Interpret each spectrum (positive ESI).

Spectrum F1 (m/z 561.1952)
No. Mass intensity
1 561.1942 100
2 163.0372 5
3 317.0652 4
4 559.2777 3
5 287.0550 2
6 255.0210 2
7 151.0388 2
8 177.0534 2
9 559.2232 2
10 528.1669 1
Ion formula probably C26H34NaO12+. (p = 0.78). tR 4.3 min.
Peak formulas, by exact mass: 151.0388: C8H7O3+; 163.0372: C7H8NaO3+; 287.0550: C15H11O6+; 317.0652: C16H13O7+; 561.1942: C26H34NaO12+ precursor

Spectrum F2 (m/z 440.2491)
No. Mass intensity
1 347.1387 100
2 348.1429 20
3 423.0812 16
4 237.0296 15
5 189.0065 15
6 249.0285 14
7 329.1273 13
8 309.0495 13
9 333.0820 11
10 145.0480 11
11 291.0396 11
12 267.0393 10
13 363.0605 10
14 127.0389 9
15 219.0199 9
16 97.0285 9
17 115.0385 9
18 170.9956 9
Ion formula probably C19H38NO10+. Some main peaks are unassigned, so the spectrum may be mixed. tR 4.4 min.

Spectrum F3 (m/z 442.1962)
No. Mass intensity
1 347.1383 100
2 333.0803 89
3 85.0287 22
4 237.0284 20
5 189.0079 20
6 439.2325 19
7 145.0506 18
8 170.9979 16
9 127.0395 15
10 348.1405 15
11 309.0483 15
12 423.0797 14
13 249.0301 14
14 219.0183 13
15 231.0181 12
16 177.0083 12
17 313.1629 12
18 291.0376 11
Low-mass fragments fit 145.0506 C7H5N4+, 127.0395 C6H7O3+, 85.0287 C4H5O2+. tR 4.4 min.

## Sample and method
Source given for the study: food metagenome
Mass spectrometer: maXis
Extract: ethanol-water
Material: food
Method: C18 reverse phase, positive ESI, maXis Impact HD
Dataset: GFOP - Food - Plate1-26;28
Keywords: Food, Global FoodOmics, GFOP, Beverage
Accession: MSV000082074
